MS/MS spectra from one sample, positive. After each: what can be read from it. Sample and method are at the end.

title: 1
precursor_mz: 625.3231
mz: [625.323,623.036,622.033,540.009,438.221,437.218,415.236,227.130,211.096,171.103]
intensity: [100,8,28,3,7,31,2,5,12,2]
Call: Best ion formula, uncertain: C30H50NaO12+. Observed at 384 s.
Peak formulas, by exact mass: m/z 171.103 C9H15O3+ | m/z 227.130 C12H19O4+ | m/z 415.236 C21H35O8+ | m/z 625.323 C30H50NaO12+ precursor

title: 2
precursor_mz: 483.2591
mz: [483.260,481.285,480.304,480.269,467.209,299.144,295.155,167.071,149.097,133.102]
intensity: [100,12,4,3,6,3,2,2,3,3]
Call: Likely formula C23H40O9 ([M+Na]+, ion C23H40NaO9+). Class: Glycerolipids. A better scan would help confirm this. Observed at 385 s.
Peak formulas, by exact mass: m/z 133.102 C10H13+ | m/z 149.097 C10H13O+ | m/z 167.071 C9H11O3+ | m/z 483.260 C23H40NaO9+ precursor

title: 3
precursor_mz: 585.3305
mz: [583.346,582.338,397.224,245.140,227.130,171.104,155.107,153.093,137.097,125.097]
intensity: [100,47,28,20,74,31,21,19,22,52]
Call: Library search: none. Formula: undetermined. Fragments with one fitting formula: 153.093 C9H13O2+. Observed at 385 s.

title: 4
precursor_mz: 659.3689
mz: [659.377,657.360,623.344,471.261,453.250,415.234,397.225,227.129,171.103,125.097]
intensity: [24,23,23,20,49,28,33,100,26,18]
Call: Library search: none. Ranked ion formulas (unconfirmed): C33H55O13+ 0.37. Precursor loses 2 H2O to 623.344. Observed at 386 s.

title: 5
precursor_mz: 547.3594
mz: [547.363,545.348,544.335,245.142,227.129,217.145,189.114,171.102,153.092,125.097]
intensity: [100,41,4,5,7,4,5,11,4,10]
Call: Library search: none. Ranked ion formulas (unconfirmed): C31H51N2O4S+ 0.18. Observed at 387 s.

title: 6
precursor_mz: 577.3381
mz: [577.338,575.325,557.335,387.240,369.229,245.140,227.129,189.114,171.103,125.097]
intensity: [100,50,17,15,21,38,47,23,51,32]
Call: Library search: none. Ranked ion formulas (unconfirmed): C32H49O9+ 0.13; C30H50NaO9+ 0.08. Observed at 388 s.

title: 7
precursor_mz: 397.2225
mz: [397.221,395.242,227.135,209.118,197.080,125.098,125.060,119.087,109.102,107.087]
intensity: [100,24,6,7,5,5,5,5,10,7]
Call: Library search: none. Formula: undetermined. Fragments with one fitting formula: 119.087 C9H11+, 109.102 C8H13+, 107.087 C8H11+. Observed at 389 s.

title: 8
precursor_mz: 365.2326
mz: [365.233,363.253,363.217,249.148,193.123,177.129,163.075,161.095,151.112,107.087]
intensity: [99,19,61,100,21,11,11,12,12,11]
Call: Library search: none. Formula: undetermined. Fragments with one fitting formula: 107.087 C8H11+. Observed at 389 s.

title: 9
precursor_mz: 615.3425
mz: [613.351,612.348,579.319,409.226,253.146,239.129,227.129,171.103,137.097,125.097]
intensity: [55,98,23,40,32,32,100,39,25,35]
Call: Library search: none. Formula: undetermined. Precursor loses 2 H2O to 579.319. Observed at 391 s.

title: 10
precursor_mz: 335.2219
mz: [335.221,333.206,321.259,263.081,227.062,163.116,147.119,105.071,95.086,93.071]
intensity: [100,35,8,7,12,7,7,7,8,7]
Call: Best ion formula, uncertain: C20H31O4+. A better scan would help confirm this. Observed at 391 s.

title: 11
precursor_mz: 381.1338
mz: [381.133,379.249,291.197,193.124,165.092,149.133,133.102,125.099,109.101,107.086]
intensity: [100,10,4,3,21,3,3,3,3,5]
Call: Best ion formula, uncertain: C17H21N2O8+. This spectrum alone may not be enough to confirm it. Observed at 398 s.
Peak formulas, by exact mass: m/z 107.086 C8H11+ | m/z 109.101 C8H13+ | m/z 133.102 C10H13+ | m/z 149.133 C11H17+ | m/z 165.092 C10H13O2+ | m/z 193.124 C12H17O2+ | m/z 381.133 C17H21N2O8+ precursor

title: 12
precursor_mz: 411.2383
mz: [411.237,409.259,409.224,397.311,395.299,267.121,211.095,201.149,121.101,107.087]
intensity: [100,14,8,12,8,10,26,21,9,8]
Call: Best ion formula, uncertain: C20H36NaO7+. Observed at 400 s.
Peak formulas, by exact mass: m/z 107.087 C8H11+ | m/z 121.101 C9H13+ | m/z 201.149 C11H21O3+ | m/z 211.095 C9H16NaO4+ | m/z 267.121 C12H20NaO5+ | m/z 411.237 C20H36NaO7+ precursor

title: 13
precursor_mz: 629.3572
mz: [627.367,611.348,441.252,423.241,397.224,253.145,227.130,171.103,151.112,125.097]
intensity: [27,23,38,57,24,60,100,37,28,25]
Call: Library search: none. Ranked ion formulas (unconfirmed): C32H53O12+ 0.75. Top candidate: [M+H]+ of C32H52O12. If C32H53O12+: fragment formulas: 611.348 C32H51O11+, 441.252 C23H37O8+, 423.241 C23H35O7+, 397.224 C21H33O7+, 253.145 C14H21O4+, 227.130 C12H19O4+, 171.103 C9H15O3+, 151.112 C10H15O+. Precursor loses H2O to 611.348. Observed at 402 s.

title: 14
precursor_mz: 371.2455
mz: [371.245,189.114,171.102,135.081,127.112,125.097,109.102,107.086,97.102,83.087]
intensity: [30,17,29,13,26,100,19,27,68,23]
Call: Likely formula C20H34O6 ([M+H]+, ion C20H35O6+). A better scan would help confirm this. Observed at 403 s.
Peak formulas, by exact mass: m/z 83.087 C6H11+ | m/z 97.102 C7H13+ | m/z 107.086 C8H11+ | m/z 109.102 C8H13+ | m/z 127.112 C8H15O+ | m/z 135.081 C9H11O+ | m/z 171.102 C9H15O3+ | m/z 189.114 C9H17O4+ | m/z 371.245 C20H35O6+ precursor

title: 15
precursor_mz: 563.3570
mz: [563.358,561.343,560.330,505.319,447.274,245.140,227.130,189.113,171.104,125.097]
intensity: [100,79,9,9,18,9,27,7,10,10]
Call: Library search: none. Ranked ion formulas (unconfirmed): C27H51N2O10+ 0.09. Observed at 404 s.

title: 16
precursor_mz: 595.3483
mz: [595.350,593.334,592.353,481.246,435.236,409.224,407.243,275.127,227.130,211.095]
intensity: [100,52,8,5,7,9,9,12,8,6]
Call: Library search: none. Ranked ion formulas (unconfirmed): C30H52NaO10+ 0.14. Observed at 406 s.

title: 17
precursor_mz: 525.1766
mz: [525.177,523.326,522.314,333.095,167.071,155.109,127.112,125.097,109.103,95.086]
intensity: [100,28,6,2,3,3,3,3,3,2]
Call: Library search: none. Formula: undetermined. Fragments with one fitting formula: 109.103 C8H13+, 95.086 C7H11+. Observed at 407 s.

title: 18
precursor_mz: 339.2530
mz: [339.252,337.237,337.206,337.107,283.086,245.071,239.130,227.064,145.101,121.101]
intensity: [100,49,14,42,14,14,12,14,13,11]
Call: Best ion formula, uncertain: C18H36NaO4+. This spectrum alone may not be enough to confirm it. Observed at 407 s.

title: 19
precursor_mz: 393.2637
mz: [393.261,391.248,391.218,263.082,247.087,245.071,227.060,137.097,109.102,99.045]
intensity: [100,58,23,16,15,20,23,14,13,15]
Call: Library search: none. Formula: undetermined. Fragments with one fitting formula: 109.102 C8H13+. Observed at 407 s.

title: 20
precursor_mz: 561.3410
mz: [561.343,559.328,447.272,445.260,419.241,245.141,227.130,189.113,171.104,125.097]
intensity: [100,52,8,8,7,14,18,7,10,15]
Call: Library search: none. Ranked ion formulas (unconfirmed): C32H49O8+ 0.12. Observed at 409 s.

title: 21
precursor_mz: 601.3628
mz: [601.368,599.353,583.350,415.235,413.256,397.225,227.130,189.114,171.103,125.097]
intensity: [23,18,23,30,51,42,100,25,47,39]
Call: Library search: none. Formula: undetermined. Precursor loses H2O to 583.350. Observed at 409 s.

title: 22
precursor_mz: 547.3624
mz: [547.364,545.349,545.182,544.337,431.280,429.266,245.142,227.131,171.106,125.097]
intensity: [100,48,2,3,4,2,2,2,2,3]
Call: Best ion formula, uncertain: C30H52NaO7+. A better scan would help confirm this. Observed at 410 s.

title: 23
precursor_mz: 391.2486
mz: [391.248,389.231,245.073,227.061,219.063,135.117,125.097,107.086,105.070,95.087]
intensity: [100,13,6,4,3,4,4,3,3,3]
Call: Best ion formula, uncertain: C21H36NaO5+. A better scan would help confirm this. Observed at 411 s.

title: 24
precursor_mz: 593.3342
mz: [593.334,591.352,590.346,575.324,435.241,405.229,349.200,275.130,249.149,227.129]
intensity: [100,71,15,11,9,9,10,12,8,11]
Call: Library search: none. Formula: undetermined. Precursor loses H2O to 575.324. Observed at 413 s.

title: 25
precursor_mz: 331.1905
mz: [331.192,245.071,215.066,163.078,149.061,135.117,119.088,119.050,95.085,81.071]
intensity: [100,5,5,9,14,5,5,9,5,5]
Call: Likely formula C18H28O4 ([M+Na]+, ion C18H28NaO4+). Another ion of the same compound would help confirm this. Observed at 418 s.
Peak formulas, by exact mass: m/z 81.071 C6H9+ | m/z 95.085 C7H11+ | m/z 119.050 C8H7O+ | m/z 135.117 C10H15+ | m/z 149.061 C9H9O2+ | m/z 163.078 C10H11O2+ | m/z 331.192 C18H28NaO4+ precursor

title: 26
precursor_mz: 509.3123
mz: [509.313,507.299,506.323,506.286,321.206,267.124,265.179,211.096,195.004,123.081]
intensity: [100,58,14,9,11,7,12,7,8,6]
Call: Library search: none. Ranked ion formulas (unconfirmed): C28H45O8+ 0.35. Observed at 426 s.

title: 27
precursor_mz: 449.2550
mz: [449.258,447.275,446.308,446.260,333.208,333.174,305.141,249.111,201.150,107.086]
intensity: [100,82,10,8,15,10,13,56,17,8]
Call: Best ion formula, uncertain: C25H37O7+. A better scan would help confirm this. Observed at 428 s.
Peak formulas, by exact mass: m/z 107.086 C8H11+ | m/z 201.150 C11H21O3+ | m/z 249.111 C14H17O4+ | m/z 305.141 C17H21O5+ | m/z 333.174 C19H25O5+ | m/z 333.208 C20H29O4+ | m/z 449.258 C25H37O7+ precursor

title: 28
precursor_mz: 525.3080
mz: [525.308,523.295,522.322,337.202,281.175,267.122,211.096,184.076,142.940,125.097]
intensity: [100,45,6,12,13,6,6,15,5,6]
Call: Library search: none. Formula: undetermined. Observed at 432 s.

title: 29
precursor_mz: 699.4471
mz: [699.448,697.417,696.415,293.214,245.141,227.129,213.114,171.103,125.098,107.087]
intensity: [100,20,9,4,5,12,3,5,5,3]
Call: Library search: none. Formula: undetermined. Fragments with one fitting formula: 107.087 C8H11+. Observed at 433 s.

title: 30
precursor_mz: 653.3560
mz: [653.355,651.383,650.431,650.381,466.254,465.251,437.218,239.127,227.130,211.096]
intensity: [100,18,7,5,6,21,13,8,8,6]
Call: Likely formula C32H54O12 ([M+Na]+, ion C32H54NaO12+). Class: Glycerolipids. Another ion of the same compound would help confirm this. Observed at 436 s.
Peak formulas, by exact mass: m/z 227.130 C12H19O4+ | m/z 653.355 C32H54NaO12+ precursor

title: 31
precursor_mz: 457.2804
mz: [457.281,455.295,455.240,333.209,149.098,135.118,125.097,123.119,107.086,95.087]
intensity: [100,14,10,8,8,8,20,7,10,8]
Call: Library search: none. Formula: undetermined. Fragments with one fitting formula: 135.118 C10H15+, 123.119 C9H15+, 107.086 C8H11+, 95.087 C7H11+. Observed at 437 s.

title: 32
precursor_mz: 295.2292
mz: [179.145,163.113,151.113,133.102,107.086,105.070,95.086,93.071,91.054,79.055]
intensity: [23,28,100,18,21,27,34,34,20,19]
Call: Likely formula C18H30O3 ([M+H]+, ion C18H31O3+). Observed at 438 s.
Peak formulas, by exact mass: m/z 79.055 C6H7+ | m/z 91.054 C7H7+ | m/z 93.071 C7H9+ | m/z 95.086 C7H11+ | m/z 105.070 C8H9+ | m/z 107.086 C8H11+ | m/z 133.102 C10H13+ | m/z 151.113 C10H15O+ | m/z 163.113 C11H15O+ | m/z 179.145 C12H19O+

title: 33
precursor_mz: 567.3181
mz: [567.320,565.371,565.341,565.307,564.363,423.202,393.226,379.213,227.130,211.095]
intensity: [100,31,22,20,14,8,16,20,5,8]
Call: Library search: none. Formula: undetermined. Observed at 442 s.

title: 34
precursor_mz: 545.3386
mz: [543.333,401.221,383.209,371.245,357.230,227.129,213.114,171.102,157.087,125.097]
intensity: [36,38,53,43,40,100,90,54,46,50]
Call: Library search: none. Ranked ion formulas (unconfirmed): C28H49O10+ 0.46; C27H50N2O7P+ 0.26; C34H45N2O4+ 0.11. Observed at 444 s.

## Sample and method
Organism: Homo sapiens
Mass spectrometer: maXis
Preparation in this study: C18 reversed-phase UPLC coupled to a Bruker Daltonics maXis Impact QTOF mass spectrometer for untargeted metabolomics.
Run details: method: C18 RP-UPLC, Bruker maXis Impact
Project: ONR Fecal match - ONR Plasma match
